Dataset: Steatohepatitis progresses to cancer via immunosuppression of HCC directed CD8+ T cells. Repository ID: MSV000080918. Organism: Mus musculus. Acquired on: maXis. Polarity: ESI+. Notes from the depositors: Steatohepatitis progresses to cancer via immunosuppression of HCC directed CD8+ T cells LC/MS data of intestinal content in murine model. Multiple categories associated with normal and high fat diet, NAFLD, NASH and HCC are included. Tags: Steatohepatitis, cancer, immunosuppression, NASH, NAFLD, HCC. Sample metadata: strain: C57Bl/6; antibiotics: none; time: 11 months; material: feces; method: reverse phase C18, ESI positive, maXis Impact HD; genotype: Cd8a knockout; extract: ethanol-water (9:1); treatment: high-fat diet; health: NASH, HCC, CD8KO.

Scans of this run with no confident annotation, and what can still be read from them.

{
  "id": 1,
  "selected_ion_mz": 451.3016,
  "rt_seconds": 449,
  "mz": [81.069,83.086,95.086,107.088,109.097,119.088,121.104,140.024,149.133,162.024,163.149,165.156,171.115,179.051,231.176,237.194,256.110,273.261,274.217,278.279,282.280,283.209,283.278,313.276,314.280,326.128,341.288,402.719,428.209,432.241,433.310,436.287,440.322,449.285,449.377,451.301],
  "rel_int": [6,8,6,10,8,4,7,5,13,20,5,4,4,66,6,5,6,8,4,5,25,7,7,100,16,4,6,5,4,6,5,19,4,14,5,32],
  "label": ["C6H9+","C6H11+","C7H11+","C8H11+","","","C9H13+","","C11H17+","C5H8NO3S+","C12H19+","","C8H15N2O2+","","C16H23O+","","","","C18H28NO+ (loss of C7H15NO2S)","","C18H36NO+ (loss of C7H7NO2S)","","C17H35N2O+ (loss of C8H8O2S)","C19H37O3+ (loss of C6H6N2S)","","","","","","","","","","","","precursor"]
}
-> Ion formula probably C25H43N2O3S+. A better scan would help confirm this.

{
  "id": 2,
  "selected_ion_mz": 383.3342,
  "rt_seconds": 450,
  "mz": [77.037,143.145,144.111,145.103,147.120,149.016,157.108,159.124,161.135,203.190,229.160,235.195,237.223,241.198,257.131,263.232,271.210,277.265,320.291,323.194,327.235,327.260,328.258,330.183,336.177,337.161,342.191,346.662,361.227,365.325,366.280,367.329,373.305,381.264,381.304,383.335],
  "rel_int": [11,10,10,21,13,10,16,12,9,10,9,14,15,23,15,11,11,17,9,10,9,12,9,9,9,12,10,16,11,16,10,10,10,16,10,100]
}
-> Ion formula probably C27H43O+. A better scan would help confirm this.

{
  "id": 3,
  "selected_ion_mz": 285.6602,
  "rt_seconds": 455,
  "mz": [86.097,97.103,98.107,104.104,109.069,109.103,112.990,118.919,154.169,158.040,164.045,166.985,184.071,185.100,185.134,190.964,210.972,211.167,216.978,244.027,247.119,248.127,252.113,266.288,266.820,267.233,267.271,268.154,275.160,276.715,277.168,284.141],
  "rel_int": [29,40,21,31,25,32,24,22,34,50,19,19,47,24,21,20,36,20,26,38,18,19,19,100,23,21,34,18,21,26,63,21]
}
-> Formula: undetermined. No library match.

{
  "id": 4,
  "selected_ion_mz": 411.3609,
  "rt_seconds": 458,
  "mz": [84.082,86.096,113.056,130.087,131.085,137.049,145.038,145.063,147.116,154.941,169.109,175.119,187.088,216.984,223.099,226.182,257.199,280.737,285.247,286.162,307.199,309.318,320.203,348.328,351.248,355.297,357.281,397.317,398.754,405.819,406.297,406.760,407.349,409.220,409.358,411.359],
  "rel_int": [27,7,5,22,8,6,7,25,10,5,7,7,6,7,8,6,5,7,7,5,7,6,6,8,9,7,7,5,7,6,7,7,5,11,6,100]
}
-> Ion formula probably C24H47N2O3+. A better scan would help confirm this.

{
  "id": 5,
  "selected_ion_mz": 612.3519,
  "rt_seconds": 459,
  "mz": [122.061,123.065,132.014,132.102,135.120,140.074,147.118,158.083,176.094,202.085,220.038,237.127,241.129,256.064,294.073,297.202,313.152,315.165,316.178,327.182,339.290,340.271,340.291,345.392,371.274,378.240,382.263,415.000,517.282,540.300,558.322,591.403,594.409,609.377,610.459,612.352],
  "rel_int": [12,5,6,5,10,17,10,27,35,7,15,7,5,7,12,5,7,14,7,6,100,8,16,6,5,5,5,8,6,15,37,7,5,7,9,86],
  "label": ["C7H8NO+","","","C6H14NO2+","C10H15+","","C11H15+","C7H12NO3+","C7H14NO4+","C5H17NO5P+","C7H11NO5P+","","C9H21O7+","C14H10NO4+","","","","","C15H26NO6+","C17H27O6+","C21H39O3+","","","","C21H40O3P+","C18H37NO5P+","C21H36NO5+","","C22H46O11P+ (loss of C6H9N)","C24H47NO10P+ (loss of C4H8O)","C28H49NO8P+ (loss of 3 H2O)","","","","","precursor"]
}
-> Ion formula probably C28H55NO11P+. A better scan would help confirm this.

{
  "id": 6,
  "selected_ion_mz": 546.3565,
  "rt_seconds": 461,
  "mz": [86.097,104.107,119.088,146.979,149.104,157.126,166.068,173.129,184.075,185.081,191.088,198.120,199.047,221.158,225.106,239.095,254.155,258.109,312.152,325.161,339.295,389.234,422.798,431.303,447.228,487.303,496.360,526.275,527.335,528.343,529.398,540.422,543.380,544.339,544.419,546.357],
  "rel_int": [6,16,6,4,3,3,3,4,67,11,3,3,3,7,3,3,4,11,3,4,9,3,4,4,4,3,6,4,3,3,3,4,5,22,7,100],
  "label": ["C5H12N+","C5H14NO+","C9H11+","","","","","","C5H15NO4P+","C9H13O4+","C15H11+","","","C14H21O2+","","","","","","","C21H39O3+","","","","","","","","","C28H51NO6P+ (loss of H2O)","","","","","","precursor"]
}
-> Tentatively the lipid LPC 20:3 (C28H52NO7P, [M+H]+).

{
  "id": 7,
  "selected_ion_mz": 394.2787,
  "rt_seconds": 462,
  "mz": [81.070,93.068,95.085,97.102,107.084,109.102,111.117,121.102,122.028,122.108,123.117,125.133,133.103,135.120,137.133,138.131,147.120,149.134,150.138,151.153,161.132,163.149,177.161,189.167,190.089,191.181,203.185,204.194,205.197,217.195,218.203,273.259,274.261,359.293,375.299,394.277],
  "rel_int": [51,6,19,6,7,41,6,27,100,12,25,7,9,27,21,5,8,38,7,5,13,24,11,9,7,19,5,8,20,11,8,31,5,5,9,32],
  "label": ["C6H9+","","C7H11+","C7H13+","C8H11+","C8H13+","C8H15+","C9H13+","C3H8NO2S+","","C9H15+","C9H17+","C10H13+","C10H15+","C10H17+","","C8H19S+","C11H17+","","","C12H17+","C12H19+","","","","C14H23+","C12H27S+ (loss of C11H13NO2)","","C15H25+ (loss of C8H15NO2S)","C16H25+ (loss of C7H15NO2S)","","C20H33+ (loss of C3H7NO2S)","","","","precursor"]
}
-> Tentatively S-geranylgeranyl-cysteine, CC(C)=CCCC(C)=CCCC(C)=CCCC(C)=CCSCC(N)C(=O)O (C23H39NO2S, [M+H]+). Class: Prenol lipids.
Ranked candidates for C23H39NO2S [M+H]+: S-geranylgeranyl-cysteine, CC(C)=CCCC(C)=CCCC(C)=CCCC(C)=CCSCC(N)C(=O)O, p=55% | CC(C)=CCCC(C)=CCC(C=C(C)CCC=C(C)C)SCC(N)C(=O)O, p=6% | CC(C)=CCCC(C)=CCCC(C)=CCCC(C)=CCNC(CS)C(=O)O, p=5% | CC(C)=CCCC(C)=CCCC(C)=CCCC(C)=CCOC(=O)C(N)CS, p=3% | other, p=31%

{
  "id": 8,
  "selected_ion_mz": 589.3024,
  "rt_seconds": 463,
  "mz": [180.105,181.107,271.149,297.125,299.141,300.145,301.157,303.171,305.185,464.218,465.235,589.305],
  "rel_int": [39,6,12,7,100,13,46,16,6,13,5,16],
  "label": ["C10H14NO2+","","","","C17H19N2O3+","","C17H21N2O3+","","","C26H30N3O5+ (loss of C7H11NO)","C28H33O6+ (loss of C5H8N4)","precursor"]
}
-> [M+H]+ of C33H40N4O6; a weak lead is C=CC1=C(C)C(Cc2[nH]c(Cc3[nH]c(C=C4NC(=O)C(C)=C4CC)c(C)c3CCC(=O)O)c(CCC(=O)O)c2C)NC1=O or something close to it. Class: Tetrapyrroles and derivatives.

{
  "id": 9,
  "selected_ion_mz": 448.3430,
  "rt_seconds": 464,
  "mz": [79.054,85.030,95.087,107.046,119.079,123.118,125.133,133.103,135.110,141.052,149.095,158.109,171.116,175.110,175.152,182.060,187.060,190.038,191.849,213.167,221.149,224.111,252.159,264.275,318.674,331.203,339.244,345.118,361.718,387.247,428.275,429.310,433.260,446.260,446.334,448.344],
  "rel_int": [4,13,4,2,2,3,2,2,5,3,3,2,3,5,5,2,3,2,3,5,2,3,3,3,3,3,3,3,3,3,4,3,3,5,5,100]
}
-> Ion formula probably C27H46NO4+. A better scan would help confirm this.

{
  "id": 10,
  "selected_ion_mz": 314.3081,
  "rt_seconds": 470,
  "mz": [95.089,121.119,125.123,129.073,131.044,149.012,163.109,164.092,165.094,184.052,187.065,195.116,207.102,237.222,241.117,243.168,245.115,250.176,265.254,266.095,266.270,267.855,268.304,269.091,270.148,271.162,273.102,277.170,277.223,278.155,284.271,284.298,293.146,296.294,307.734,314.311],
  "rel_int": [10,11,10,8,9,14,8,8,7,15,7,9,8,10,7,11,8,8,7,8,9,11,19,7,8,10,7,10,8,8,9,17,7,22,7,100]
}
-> Ion formula probably C19H40NO2+.

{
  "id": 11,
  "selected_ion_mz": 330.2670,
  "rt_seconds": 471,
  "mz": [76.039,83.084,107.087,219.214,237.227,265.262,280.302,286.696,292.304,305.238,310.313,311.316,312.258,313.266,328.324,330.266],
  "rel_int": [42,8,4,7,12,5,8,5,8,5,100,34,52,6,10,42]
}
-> Composition C18H36NO4+; not identified further. Some main peaks are unassigned, so the spectrum may be mixed.

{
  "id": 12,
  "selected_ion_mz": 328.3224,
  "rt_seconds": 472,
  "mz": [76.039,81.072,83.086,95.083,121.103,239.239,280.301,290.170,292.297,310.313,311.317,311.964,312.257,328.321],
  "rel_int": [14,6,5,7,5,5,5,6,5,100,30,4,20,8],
  "label": ["C2H6NO2+","C6H9+","C6H11+","","C9H13+","C16H31O+ (loss of C4H11NO)","C19H38N+ (loss of CH4O2)","","","C20H40NO+ (loss of H2O)","","","","precursor"]
}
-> Likely formula C20H41NO2 ([M+H]+, ion C20H42NO2+).

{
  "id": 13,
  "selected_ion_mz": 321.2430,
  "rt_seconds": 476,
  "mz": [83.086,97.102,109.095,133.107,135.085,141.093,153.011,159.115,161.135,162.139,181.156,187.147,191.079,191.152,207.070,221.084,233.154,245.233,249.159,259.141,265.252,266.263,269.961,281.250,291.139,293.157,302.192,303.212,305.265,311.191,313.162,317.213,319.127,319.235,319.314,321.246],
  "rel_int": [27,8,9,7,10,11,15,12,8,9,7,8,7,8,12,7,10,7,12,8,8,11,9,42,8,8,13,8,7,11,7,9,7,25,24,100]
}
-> Ion formula probably C20H33O3+.

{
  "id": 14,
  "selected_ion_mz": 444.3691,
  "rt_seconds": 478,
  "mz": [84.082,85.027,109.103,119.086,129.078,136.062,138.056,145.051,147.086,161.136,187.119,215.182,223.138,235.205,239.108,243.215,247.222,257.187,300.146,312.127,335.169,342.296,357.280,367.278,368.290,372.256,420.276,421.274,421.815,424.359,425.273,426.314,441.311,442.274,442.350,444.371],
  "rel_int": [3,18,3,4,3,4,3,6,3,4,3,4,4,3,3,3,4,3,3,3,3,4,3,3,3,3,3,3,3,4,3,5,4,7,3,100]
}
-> Ion formula probably C25H50NO5+. A better scan would help confirm this.

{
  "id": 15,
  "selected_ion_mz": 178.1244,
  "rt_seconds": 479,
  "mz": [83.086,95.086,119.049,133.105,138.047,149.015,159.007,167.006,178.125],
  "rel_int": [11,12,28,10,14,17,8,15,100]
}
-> Ion formula probably C11H16NO+. A better scan would help confirm this.

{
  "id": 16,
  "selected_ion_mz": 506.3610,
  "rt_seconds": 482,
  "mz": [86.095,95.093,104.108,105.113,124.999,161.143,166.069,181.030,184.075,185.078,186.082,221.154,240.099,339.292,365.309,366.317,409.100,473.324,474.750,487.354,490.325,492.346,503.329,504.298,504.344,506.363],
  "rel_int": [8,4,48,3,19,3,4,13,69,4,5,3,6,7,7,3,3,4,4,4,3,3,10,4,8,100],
  "label": ["","","C5H14NO+","","C2H6O4P+","","","","C5H15NO4P+","","","C14H21O2+","C8H19NO5P+","C21H39O3+ (loss of C5H14NO3P)","C23H41O3+ (loss of C3H12NO3P)","C19H45NO3P+ (loss of C7H8O3)","","","","","","C25H51NO6P+ (loss of CH2)","","","","precursor"]
}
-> Likely the lipid LPC O-18:2 (C26H52NO6P, [M+H]+).
